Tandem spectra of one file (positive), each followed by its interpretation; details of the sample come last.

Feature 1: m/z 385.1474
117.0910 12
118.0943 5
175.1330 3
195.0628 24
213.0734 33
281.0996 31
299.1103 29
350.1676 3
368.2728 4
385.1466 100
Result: Assigned ions: 299.1103 C12H20NaO7+, 281.0996 C12H18NaO6+, 213.0734 C8H14NaO5+, 195.0628 C8H12NaO4+. [M+Na]+ of C16H26O9; a weak lead is CC(O)CC(=O)OC(C)CC(=O)OC(C)CC(=O)OC(C)CC(=O)O or something close to it. Likely class: Carboxylic acids and derivatives. Confidence 0.51. Elutes at 6.2 min.
Ranked candidates for C16H26O9 [M+Na]+: CC(O)CC(=O)OC(C)CC(=O)OC(C)CC(=O)OC(C)CC(=O)O, p=40% | other, p=60%

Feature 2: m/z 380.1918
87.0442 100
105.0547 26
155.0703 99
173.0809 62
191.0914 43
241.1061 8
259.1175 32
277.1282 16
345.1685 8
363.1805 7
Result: Likely CC(O)CC(=O)OC(C)CC(=O)OC(C)CC(=O)OC(C)CC(=O)O (C16H26O9, [M+NH4]+). Likely class: Carboxylic acids and derivatives. Confidence 0.71. Elutes at 6.2 min.
Ranked candidates for C16H26O9 [M+NH4]+: CC(O)CC(=O)OC(C)CC(=O)OC(C)CC(=O)OC(C)CC(=O)O, p=71% | other, p=29%

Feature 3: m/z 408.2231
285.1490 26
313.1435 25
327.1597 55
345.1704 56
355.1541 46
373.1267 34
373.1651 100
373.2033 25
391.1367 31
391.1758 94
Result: Formula: undetermined. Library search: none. Elutes at 6.3 min.

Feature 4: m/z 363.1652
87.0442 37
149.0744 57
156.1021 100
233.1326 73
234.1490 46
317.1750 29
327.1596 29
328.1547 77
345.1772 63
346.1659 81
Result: Ion formula probably C16H27O9+. This scan alone may not settle the call. Much of the strong signal is not assigned to this ion. Elutes at 6.3 min.

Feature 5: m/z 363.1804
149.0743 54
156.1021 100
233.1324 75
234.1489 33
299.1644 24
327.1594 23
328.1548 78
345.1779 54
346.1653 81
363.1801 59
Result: Neutral losses: 2 H2O to 327.1594, CH2O2 + H2O to 299.1644. C20H27O6+; most likely C20H26O6 as [M+H]+. No structure assigned. Confidence 0.93. Elutes at 6.3 min.

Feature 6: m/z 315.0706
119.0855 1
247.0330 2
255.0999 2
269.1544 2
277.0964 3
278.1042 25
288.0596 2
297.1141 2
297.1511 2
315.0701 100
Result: Formula: undetermined. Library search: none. Elutes at 6.3 min.

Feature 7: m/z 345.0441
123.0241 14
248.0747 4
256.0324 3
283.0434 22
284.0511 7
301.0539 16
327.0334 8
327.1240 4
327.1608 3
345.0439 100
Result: Neutral losses: H2O to 327.0334, CO2 to 301.0539. Main product ions: 301.0539 C16H11ClFN2O+, 283.0434 C16H9ClFN2+, 123.0241 C7H4FO+. C17H11ClFN2O3+; most likely C17H10ClFN2O3 as [M+H]+. No structure assigned. Confidence 0.73. Elutes at 6.3 min.
Ranked candidates for C17H10ClFN2O3 [M+H]+: O=C(c1ccccc1F)c1cc(Cl)ccc1-n1cncc1C(=O)O (in silico), p=6% | O=C(c1ccccc1F)c1cc(Cl)ccc1-n1ccnc1C(=O)O (in silico), p=5% | other, p=89%

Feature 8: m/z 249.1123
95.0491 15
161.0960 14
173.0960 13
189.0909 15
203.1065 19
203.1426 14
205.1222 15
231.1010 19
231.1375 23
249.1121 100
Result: Neutral losses: H2O to 231.1010, CO2 to 205.1222, CH2O2 to 203.1065, C2H4O2 to 189.0909. Fragments: 231.1010 C14H15O3+, 203.1065 C13H15O2+. Composition C14H17O4+; not identified further. Confidence 0.99. Elutes at 6.4 min.

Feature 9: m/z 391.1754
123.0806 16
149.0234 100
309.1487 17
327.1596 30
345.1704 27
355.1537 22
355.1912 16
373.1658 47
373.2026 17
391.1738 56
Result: Neutral losses: 2 H2O to 355.1537, CH2O2 to 345.1704, CH2O2 + H2O to 327.1596. Peaks explained: 345.1704 C20H25O5+, 327.1596 C20H23O4+, 149.0234 C8H5O3+. C21H27O7+; most likely C21H26O7 as [M+H]+. No structure assigned. Confidence 0.77. Elutes at 6.4 min.
Ranked candidates for C21H26O7 [M+H]+: Salvinorin B, COC(=O)C1CC(O)C(=O)C2C1(C)CCC1C(=O)OC(c3ccoc3)CC12C, p=18% | other, p=82%

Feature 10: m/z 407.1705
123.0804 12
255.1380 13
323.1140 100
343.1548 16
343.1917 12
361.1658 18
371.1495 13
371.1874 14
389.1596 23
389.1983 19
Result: Neutral losses: H2O to 389.1596, 2 H2O to 371.1495, CH2O2 to 361.1658, CH2O2 + H2O to 343.1548. Fragments: 389.1596 C21H25O7+, 361.1658 C20H25O6+, 343.1548 C20H23O5+. C21H27O8+; most likely C21H26O8 as [M+H]+. No structure assigned. Confidence 0.82. Elutes at 6.4 min.

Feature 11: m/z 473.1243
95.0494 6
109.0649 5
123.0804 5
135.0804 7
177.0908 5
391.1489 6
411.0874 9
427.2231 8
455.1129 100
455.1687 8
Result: Neutral losses: H2O to 455.1129. Candidate ion formulas, none certain: C27H21O8+, score 0.56; C15H25N2O15+, score 0.23; C22H26NaO8S+, score 0.08. Assuming C27H21O8+: main product ions: 455.1129 C27H19O7+, 411.0874 C25H15O6+, 109.0649 C7H9O+, 95.0494 C6H7O+. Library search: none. Elutes at 6.4 min.

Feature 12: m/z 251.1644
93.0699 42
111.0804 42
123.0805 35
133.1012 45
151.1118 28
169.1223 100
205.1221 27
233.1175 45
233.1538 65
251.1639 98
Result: Neutral losses: H2O to 233.1538, C2H6O to 205.1221. Fragment formulas: 233.1538 C15H21O2+, 169.1223 C10H17O2+, 111.0804 C7H11O+, 93.0699 C7H9+. C15H23O3+; most likely C15H22O3 as [M+H]+. No structure assigned. Confidence 0.83. Elutes at 6.4 min.

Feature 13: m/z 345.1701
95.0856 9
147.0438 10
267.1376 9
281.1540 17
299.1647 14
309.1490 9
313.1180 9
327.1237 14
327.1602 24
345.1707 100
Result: Neutral losses: H2O to 327.1602, 2 H2O to 309.1490, CH2O2 to 299.1647, CH2O2 + H2O to 281.1540. Main product ions: 309.1490 C20H21O3+, 299.1647 C19H23O3+, 281.1540 C19H21O2+, 147.0438 C9H7O2+. Composition C20H25O5+; not identified further. Confidence 1.00. Elutes at 6.4 min.

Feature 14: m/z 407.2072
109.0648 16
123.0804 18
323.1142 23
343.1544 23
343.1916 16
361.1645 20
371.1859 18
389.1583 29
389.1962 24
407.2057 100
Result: Neutral losses: H2O to 389.1962, 2 H2O to 371.1859, C2H6O to 361.1645, CH2O2 + H2O to 343.1916. C22H31O7+; most likely C22H30O7 as [M+H]+. No structure assigned. This scan alone may not settle the call. Confidence 0.88. Elutes at 6.4 min.

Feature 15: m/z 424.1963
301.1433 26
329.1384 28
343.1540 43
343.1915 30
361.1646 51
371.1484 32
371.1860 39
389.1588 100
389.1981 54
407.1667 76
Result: Neutral losses: H2O + NH3 to 389.1588. C21H30NO8+; most likely C21H26O8 as [M+NH4]+. No structure assigned. Confidence 0.82. Elutes at 6.5 min.

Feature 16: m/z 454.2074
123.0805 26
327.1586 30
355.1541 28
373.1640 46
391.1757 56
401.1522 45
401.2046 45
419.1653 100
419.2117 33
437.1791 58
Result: Main product ions: 391.1757 C21H27O7+, 373.1640 C21H25O6+. Composition C22H32NO9+; not identified further. Confidence 1.00. Elutes at 6.5 min.

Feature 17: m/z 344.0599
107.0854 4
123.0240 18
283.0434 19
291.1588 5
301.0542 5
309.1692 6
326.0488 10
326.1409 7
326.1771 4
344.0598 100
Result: Neutral losses: H2O to 326.0488, HNCO to 301.0542. Low-mass fragments fit 107.0854 C8H11+. Formula: undetermined. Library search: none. Elutes at 6.5 min.

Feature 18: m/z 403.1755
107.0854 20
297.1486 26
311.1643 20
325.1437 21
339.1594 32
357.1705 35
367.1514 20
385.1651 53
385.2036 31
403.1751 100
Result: Neutral losses: H2O to 385.1651, CH2O2 to 357.1705, CH2O2 + H2O to 339.1594. Composition C22H27O7+; not identified further. This scan alone may not settle the call. Confidence 0.97. Elutes at 6.6 min.

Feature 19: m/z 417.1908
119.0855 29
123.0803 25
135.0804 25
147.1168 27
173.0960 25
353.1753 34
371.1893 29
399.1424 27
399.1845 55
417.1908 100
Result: Neutral losses: CH2O2 + H2O to 353.1753. Fragments: 353.1753 C22H25O4+, 173.0960 C12H13O+, 147.1168 C11H15+, 119.0855 C9H11+. Composition C23H29O7+; not identified further. Confidence 1.00. Elutes at 6.6 min.

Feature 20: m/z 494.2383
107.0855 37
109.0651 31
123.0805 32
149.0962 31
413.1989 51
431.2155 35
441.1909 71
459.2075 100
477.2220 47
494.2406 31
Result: Main product ions: 441.1909 C25H29O7+, 107.0855 C8H11+. Composition C25H36NO9+; not identified further. Confidence 0.98. Elutes at 6.6 min.

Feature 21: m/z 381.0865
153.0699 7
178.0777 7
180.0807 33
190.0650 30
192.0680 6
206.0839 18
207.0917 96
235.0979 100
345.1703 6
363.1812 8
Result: Peaks explained: 235.0979 C14H11N4+, 207.0917 C14H11N2+, 190.0650 C14H8N+, 180.0807 C13H10N+, 153.0699 C12H9+. [M+H]+ of C18H13ClN6O2; a weak lead is O=C(O)c1c(Cl)ncn1Cc1ccc(-c2ccccc2-c2nn[nH]n2)cc1 or something close to it. Confidence 0.51. Elutes at 6.6 min.
Ranked candidates for C18H13ClN6O2 [M+H]+: O=C(O)c1c(Cl)ncn1Cc1ccc(-c2ccccc2-c2nn[nH]n2)cc1, p=18% | O=c1[nH]c(=O)n(Cc2ccc(-c3ccccc3-c3nn[nH]n3)cc2)cc1Cl (in silico), p=3% | other, p=79%

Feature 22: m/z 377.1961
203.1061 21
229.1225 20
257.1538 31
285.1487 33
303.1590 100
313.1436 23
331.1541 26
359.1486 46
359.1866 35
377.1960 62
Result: Neutral losses: C2H6O to 331.1541. C21H29O6+; most likely C21H28O6 as [M+H]+. No structure assigned. Confidence 0.81. Elutes at 6.6 min.
Ranked candidates for C21H28O6 [M+H]+: C=C(C)C1CC=C(C(=O)OCC)CC(=O)CC2(C)CC(=O)C(CC(=O)C1)O2, p=7% | COC1=C(C)C2CC(=O)OC3CC4C(C)CC(=O)C(O)C4(C)C(C1=O)C32C, p=3% | other, p=90%

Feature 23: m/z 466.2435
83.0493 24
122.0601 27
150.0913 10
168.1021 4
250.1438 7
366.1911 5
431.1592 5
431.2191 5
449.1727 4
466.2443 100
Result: Peaks explained: 122.0601 C7H8NO+, 83.0493 C5H7O+. Ion formula probably C24H36NO8+. Confidence 0.80. Elutes at 6.6 min.

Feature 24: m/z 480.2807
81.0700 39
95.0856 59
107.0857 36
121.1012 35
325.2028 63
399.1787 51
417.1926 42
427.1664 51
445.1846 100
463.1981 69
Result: C22H42NO10+; most likely C22H38O10 as [M+NH4]+. No structure assigned. This scan alone may not settle the call. Confidence 0.71. Elutes at 6.7 min.

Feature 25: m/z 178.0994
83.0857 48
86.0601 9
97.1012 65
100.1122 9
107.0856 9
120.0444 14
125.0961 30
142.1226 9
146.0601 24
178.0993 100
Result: Neutral losses: HCl to 142.1226. Fragments: 142.1226 C8H16NO+, 100.1122 C6H14N+, 97.1012 C7H13+, 86.0601 C4H8NO+, 83.0857 C6H11+. Tentatively 8-chlorooctanamide, NC(=O)CCCCCCCCl (C8H16ClNO, [M+H]+). Confidence 0.53. Elutes at 6.7 min.
Ranked candidates for C8H16ClNO [M+H]+: 8-chlorooctanamide, NC(=O)CCCCCCCCl, p=53% | other, p=47%

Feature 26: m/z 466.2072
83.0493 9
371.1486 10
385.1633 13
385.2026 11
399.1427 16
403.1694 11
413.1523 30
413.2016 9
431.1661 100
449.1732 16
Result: Fragments: 399.1427 C22H23O7+, 385.1633 C22H25O6+, 371.1486 C21H23O6+, 83.0493 C5H7O+. C23H32NO9+; most likely C23H28O9 as [M+NH4]+. No structure assigned. Elutes at 6.7 min.

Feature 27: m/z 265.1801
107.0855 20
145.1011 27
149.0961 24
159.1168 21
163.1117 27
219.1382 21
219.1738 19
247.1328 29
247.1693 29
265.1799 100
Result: Neutral losses: H2O to 247.1693, CH2O2 to 219.1738, C2H6O to 219.1382. Assigned ions: 247.1693 C16H23O2+, 163.1117 C11H15O+, 149.0961 C10H13O+, 145.1011 C11H13+. Composition C16H25O3+; not identified further. Confidence 0.99. Elutes at 6.7 min.

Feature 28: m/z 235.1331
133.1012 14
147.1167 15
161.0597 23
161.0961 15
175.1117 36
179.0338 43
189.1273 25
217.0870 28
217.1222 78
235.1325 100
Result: Neutral losses: H2O to 217.1222, CH2O2 to 189.1273, C2H4O2 to 175.1117. Assigned ions: 217.1222 C14H17O2+, 189.1273 C13H17O+, 175.1117 C12H15O+, 161.0961 C11H13O+, 161.0597 C10H9O2+, 147.1167 C11H15+. C14H19O3+; most likely C14H18O3 as [M+H]+. No structure assigned. Confidence 0.72. Elutes at 6.7 min.
Ranked candidates for C14H18O3 [M+H]+: CC1(C)CC2CC(C=O)=C3COC(=O)CC32C1, p=6% | Panudial, CC1(C)CCC(=O)C2C(C=O)C(C=O)=CCC21, p=6% | 4-(6,6-dimethyl-2-bicyclo[3.1.1]hept-2-enyl)oxane-2,6-dione, CC1(C)C2CC=C(C3CC(=O)OC(=O)C3)C1C2, p=4% | other, p=84%

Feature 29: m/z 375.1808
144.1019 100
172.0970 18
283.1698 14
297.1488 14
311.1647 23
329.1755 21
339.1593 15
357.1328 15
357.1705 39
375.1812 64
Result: Neutral losses: H2O to 357.1705, 2 H2O to 339.1593, CH2O2 to 329.1755, CH2O2 + H2O to 311.1647. Fragment formulas: 357.1705 C21H25O5+, 339.1593 C21H23O4+, 329.1755 C20H25O4+, 311.1647 C20H23O3+, 297.1488 C19H21O3+, 283.1698 C19H23O2+. C21H27O6+; most likely C21H26O6 as [M+H]+. No structure assigned. Confidence 0.72. Elutes at 6.7 min.

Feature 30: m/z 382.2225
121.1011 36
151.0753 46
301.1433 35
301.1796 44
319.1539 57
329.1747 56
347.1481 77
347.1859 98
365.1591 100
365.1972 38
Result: Neutral losses: H2O + NH3 to 347.1859. Peaks explained: 347.1859 C20H27O5+, 329.1747 C20H25O4+, 319.1539 C18H23O5+, 301.1796 C19H25O3+, 301.1433 C18H21O4+, 151.0753 C9H11O2+. C20H32NO6+; most likely C20H28O6 as [M+NH4]+. No structure assigned. Confidence 0.74. Elutes at 6.9 min.

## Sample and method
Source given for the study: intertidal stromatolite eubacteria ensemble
MS platform: Q Exactive
Study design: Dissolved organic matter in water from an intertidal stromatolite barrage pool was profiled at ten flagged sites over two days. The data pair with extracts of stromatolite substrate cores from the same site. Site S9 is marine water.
Site: S5
Material: pool water (dissolved organic matter)
Setting: stromatolite barrage pool
Method: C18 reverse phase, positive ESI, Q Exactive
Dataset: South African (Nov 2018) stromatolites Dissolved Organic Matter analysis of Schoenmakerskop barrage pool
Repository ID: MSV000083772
